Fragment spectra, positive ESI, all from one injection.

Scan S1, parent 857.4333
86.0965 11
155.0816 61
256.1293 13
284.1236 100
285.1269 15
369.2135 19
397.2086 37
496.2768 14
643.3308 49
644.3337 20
Low-mass fragments fit 155.0816 C7H11N2O2+, 86.0965 C5H12N+. Eluted at 2.2 min.

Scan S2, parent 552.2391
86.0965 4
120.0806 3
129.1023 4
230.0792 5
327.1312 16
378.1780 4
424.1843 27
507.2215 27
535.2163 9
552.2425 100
Low-mass fragments fit 129.1023 C6H13N2O+, 120.0806 C8H10N+, 86.0965 C5H12N+. Eluted at 2.2 min.

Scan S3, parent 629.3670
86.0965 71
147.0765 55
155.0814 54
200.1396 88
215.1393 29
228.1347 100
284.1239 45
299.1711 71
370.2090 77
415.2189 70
Low-mass fragments fit 155.0814 C7H11N2O2+, 147.0765 C5H11N2O3+, 86.0965 C5H12N+. Eluted at 2.3 min.

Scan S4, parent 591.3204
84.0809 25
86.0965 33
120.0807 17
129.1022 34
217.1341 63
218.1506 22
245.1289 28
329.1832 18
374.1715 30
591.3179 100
Low-mass fragments fit 129.1022 C6H13N2O+, 120.0807 C8H10N+, 86.0965 C5H12N+, 84.0809 C5H10N+. Candidate ion formulas, none certain: C30H47N4O6S+ (100% of fragment height). Eluted at 2.3 min.

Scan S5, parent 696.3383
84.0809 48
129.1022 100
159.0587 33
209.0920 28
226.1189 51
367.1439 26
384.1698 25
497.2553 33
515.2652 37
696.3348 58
Low-mass fragments fit 129.1022 C6H13N2O+, 84.0809 C5H10N+. Eluted at 2.4 min.

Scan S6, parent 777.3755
258.1814 3 C12H24N3O3+
319.1742 3
347.1702 6
348.1528 6
349.1493 8
365.1804 7
462.2320 28
575.3177 31
664.2925 7
777.3740 100 C33H54N8NaO12+ (precursor)
Tentative composition C33H54N8NaO12+. Eluted at 2.4 min.

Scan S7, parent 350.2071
84.0808 5 C5H10N+
86.0965 19 C5H12N+
96.0796 4
102.8738 4
120.0808 100 C8H10N+
130.0650 21 C9H8N+
132.1016 8 C6H14NO2+
191.1176 47 C11H15N2O+
219.1130 6 C12H15N2O2+
227.7807 4
Tentatively Ala-Phe-Ile, CCC(C)C(NC(=O)C(Cc1ccccc1)NC(=O)C(C)N)C(=O)O or a related isomer (C18H27N3O4, [M+H]+). Eluted at 2.5 min.
Ranked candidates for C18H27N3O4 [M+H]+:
- Ala-Phe-Leu, CC(C)CC(NC(=O)C(Cc1ccccc1)NC(=O)C(C)N)C(=O)O, p=0.16
- Ala-Phe-Ile, CCC(C)C(NC(=O)C(Cc1ccccc1)NC(=O)C(C)N)C(=O)O, p=0.12
- none of these, p=0.72

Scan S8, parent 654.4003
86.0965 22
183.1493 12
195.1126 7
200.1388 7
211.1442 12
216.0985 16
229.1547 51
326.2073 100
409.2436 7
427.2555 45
Low-mass fragments fit 86.0965 C5H12N+. Eluted at 2.5 min.

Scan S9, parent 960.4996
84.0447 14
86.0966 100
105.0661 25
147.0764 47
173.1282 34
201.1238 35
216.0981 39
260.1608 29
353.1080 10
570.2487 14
Low-mass fragments fit 147.0764 C5H11N2O3+, 105.0661 C3H9N2O2+, 86.0966 C5H12N+, 84.0447 C4H6NO+. Eluted at 2.5 min.

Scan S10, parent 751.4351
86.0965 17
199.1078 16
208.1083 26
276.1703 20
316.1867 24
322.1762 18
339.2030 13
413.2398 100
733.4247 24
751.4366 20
Losses from the precursor: H2O to 733.4247. Low-mass fragments fit 86.0965 C5H12N+. Candidate ion formulas, none certain: C34H63N4O14+ (100% of fragment height). Eluted at 2.5 min.

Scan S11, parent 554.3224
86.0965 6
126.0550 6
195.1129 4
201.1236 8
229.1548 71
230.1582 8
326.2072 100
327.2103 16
Low-mass fragments fit 126.0550 C6H8NO2+, 86.0965 C5H12N+. Candidate ion formulas, none certain: C31H44N3O6+ (92% of fragment height). Eluted at 2.5 min.

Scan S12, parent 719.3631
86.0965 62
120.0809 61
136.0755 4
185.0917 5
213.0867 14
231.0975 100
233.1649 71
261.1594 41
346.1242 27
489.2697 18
Low-mass fragments fit 120.0809 C8H10N+, 86.0965 C5H12N+. Eluted at 2.6 min.

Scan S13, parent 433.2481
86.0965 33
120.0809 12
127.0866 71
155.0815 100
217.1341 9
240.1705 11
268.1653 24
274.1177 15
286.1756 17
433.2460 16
Low-mass fragments fit 155.0815 C7H11N2O2+, 127.0866 C6H11N2O+, 120.0809 C8H10N+, 86.0965 C5H12N+. Candidate ion formulas, none certain: C19H37N4O5S+ (85% of fragment height). Eluted at 2.6 min.

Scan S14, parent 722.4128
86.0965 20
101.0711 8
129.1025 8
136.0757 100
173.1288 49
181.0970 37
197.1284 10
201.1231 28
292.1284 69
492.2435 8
Low-mass fragments fit 173.1288 C8H17N2O2+, 136.0757 C8H10NO+, 129.1025 C6H13N2O+, 101.0711 C4H9N2O+, 86.0965 C5H12N+. Eluted at 2.6 min.

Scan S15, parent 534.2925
86.0965 26 C5H12N+
116.0705 16 C5H10NO2+
120.0809 24 C8H10N+
141.1023 19 C7H13N2O+
169.0973 16 C8H13N2O2+
207.1131 16 C11H15N2O2+
213.1235 100 C10H17N2O3+
235.1072 9 C12H15N2O3+
256.1288 9 C11H18N3O4+
534.2931 12 C26H40N5O7+ (precursor)
Ion C26H40N5O7+, likely [M+H]+ of C26H39N5O7; structure open. Eluted at 2.6 min.

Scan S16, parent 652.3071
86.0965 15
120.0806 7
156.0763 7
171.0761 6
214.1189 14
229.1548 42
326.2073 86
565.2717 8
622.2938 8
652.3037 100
Low-mass fragments fit 171.0761 C7H11N2O3+, 156.0763 C6H10N3O2+, 120.0806 C8H10N+, 86.0965 C5H12N+. Eluted at 2.7 min.

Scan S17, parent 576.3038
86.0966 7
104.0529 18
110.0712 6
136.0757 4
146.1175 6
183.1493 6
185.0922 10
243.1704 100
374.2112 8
Low-mass fragments fit 146.1175 C7H16NO2+, 110.0712 C5H8N3+, 86.0966 C5H12N+. Eluted at 2.8 min.

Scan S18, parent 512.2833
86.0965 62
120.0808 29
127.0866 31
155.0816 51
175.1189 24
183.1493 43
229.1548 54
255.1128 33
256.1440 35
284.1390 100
Low-mass fragments fit 155.0816 C7H11N2O2+, 127.0866 C6H11N2O+, 120.0808 C8H10N+, 86.0965 C5H12N+. Eluted at 2.8 min.

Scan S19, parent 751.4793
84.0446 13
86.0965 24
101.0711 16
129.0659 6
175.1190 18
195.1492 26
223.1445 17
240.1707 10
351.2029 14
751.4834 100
Low-mass fragments fit 129.0659 C5H9N2O2+, 101.0711 C4H9N2O+, 86.0965 C5H12N+, 84.0446 C4H6NO+. Eluted at 2.8 min.

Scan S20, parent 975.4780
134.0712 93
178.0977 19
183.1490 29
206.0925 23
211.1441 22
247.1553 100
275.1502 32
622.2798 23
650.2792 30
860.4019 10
Low-mass fragments fit 134.0712 C7H8N3+. Eluted at 2.8 min.

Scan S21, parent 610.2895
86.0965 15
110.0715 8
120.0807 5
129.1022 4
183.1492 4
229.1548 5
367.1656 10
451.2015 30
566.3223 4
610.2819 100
Low-mass fragments fit 129.1022 C6H13N2O+, 120.0807 C8H10N+, 110.0715 C5H8N3+, 86.0965 C5H12N+. Eluted at 3.0 min.

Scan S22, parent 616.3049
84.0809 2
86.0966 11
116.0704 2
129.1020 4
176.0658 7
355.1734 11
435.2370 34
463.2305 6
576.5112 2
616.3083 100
Low-mass fragments fit 116.0704 C5H10NO2+, 86.0966 C5H12N+, 84.0809 C5H10N+. Candidate ion formulas, none certain: C32H46N3O7S+ (82% of fragment height). Eluted at 3.0 min.

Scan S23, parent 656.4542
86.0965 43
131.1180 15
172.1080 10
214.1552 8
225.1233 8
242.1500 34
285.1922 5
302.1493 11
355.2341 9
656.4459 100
Low-mass fragments fit 172.1080 C7H14N3O2+, 131.1180 C6H15N2O+, 86.0965 C5H12N+. Eluted at 3.0 min.

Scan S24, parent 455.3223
86.0968 48 C5H12N+
120.0811 9 C8H10N+
183.1496 9 C10H19N2O+
186.1239 39 C8H16N3O2+
243.1704 100 C12H23N2O3+
272.7144 8
354.1803 14
359.7305 7
394.0816 9
411.2018 10
Tentative composition C23H43N4O5+. Eluted at 3.1 min.

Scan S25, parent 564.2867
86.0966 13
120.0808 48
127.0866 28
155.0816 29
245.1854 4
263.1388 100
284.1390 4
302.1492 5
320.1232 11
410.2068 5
Low-mass fragments fit 155.0816 C7H11N2O2+, 127.0866 C6H11N2O+, 120.0808 C8H10N+, 86.0966 C5H12N+. Eluted at 3.1 min.

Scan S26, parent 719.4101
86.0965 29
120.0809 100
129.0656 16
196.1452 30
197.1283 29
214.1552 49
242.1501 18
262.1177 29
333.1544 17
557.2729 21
Low-mass fragments fit 129.0656 C5H9N2O2+, 120.0809 C8H10N+, 86.0965 C5H12N+. Eluted at 3.1 min.

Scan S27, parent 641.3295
86.0965 31 C5H12N+
120.0807 6 C8H10N+
183.1492 12 C10H19N2O+
217.1343 11 C13H17N2O+
229.1548 100 C11H21N2O3+
231.1130 9 C13H15N2O2+
266.1133 21 C12H16N3O4+
276.1341 6 C14H18N3O3+
300.1921 5 C14H26N3O4+
385.1878 10 C20H25N4O4+
Ion C32H45N6O8+, likely [M+H]+ of C32H44N6O8; structure open. Eluted at 3.1 min.

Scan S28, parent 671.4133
98.0601 7 C5H8NO+
120.0808 22 C8H10N+
126.0550 9 C6H8NO2+
171.1493 5 C9H19N2O+
217.1338 24 C13H17N2O+
245.1284 18 C14H17N2O2+
279.1700 13 C15H23N2O3+
360.1920 8 C19H26N3O4+
376.2234 16 C20H30N3O4+
473.2762 100 C25H37N4O5+
Tentatively CC(C)CC(NC(=O)C(Cc1ccccc1)NC(=O)C1CCCN1C(=O)C1CCCN1C(=O)C(NC(=O)C(N)C(C)C)C(C)C)C(=O)O or a related isomer (C35H54N6O7, [M+H]+). Class: Polypeptides. Eluted at 3.1 min.
Ranked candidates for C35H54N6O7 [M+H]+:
- CC(C)CC(NC(=O)C(Cc1ccccc1)NC(=O)C1CCCN1C(=O)C1CCCN1C(=O)C(NC(=O)C(N)C(C)C)C(C)C)C(=O)O, p=0.56
- CCC(C)C(NC(=O)C(Cc1ccccc1)NC(=O)C1CCCN1C(=O)C1CCCN1C(=O)C(NC(=O)C(N)C(C)C)C(C)C)C(=O)O (in silico), p=0.05
- none of these, p=0.39

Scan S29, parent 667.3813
86.0968 47 C5H12N+
120.0809 100 C8H10N+
157.1335 36 C8H17N2O+
185.1286 32 C9H17N2O2+
191.1175 13 C11H15N2O+
213.0865 13 C9H13N2O4+
219.1128 13 C12H15N2O2+
265.1547 27 C14H21N2O3+
332.1967 37 C18H26N3O3+
403.2344 32 C21H31N4O4+
Ion C35H51N6O7+, likely [M+H]+ of C35H50N6O7; structure open. Eluted at 3.3 min.
Ranked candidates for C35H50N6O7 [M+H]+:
- CCC(C)C(NC(=O)C(C)NC(=O)C(C)NC(=O)C(N)Cc1ccccc1)C(=O)NC(Cc1ccccc1)C(=O)NC(C(=O)O)C(C)C (in silico), p=0.13
- none of these, p=0.87

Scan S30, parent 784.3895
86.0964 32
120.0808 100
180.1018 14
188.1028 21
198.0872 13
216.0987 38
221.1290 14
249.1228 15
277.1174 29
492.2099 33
Low-mass fragments fit 120.0808 C8H10N+, 86.0964 C5H12N+. Eluted at 3.4 min.

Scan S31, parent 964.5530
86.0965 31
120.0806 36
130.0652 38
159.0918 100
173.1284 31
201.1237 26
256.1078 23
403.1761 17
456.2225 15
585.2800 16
Low-mass fragments fit 173.1284 C8H17N2O2+, 159.0918 C10H11N2+, 130.0652 C9H8N+, 120.0806 C8H10N+, 86.0965 C5H12N+. Eluted at 4.0 min.

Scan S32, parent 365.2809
81.0700 100 C6H9+
83.0492 14 C5H7O+
84.0808 18 C5H10N+
95.0855 33 C7H11+
109.1012 30 C8H13+
121.1011 16 C9H13+
137.1324 20 C10H17+
147.1129 14 C6H15N2O2+
219.1743 15 C15H23O+
365.2797 50 C21H37N2O3+ (precursor)
Ion C21H37N2O3+, likely [M+H]+ of C21H36N2O3; structure open. Eluted at 4.2 min.
Ranked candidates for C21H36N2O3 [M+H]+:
- CC(C)=CCCC(C)=CCCC(C)=CC(=O)NC(CCCCN)C(=O)O (in silico), p=0.11
- none of these, p=0.89

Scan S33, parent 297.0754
84.9597 2
176.9386 2
204.9337 3
222.9434 2
232.9284 14
250.9386 9
282.0519 49 C16H10O5+•
297.0753 100 C17H13O5+ (precursor)
Tentative composition C17H13O5+. Eluted at 4.3 min.

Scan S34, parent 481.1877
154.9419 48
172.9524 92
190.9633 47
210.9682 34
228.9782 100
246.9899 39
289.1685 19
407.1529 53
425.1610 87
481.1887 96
Candidate ion formulas, none certain: C22H36NaO6P2+ (90% of fragment height). Eluted at 4.4 min.

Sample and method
Sample origin: Bacillus subtilis
Instrument: Q-Exactive
Study design: LC-MS/MS data from Bacillus subtilis cultures used as test data for an MZmine and GNPS tutorial. The design compares a wild type with a surfactin (srf) knockout and a post-interaction sample.
Genotype: surfactin (srf) knockout
Data set: SystemWide MS course MZmine-GNPS tutorial Test Data
Tags: Metabolomics, MZmine, GNPS, test data
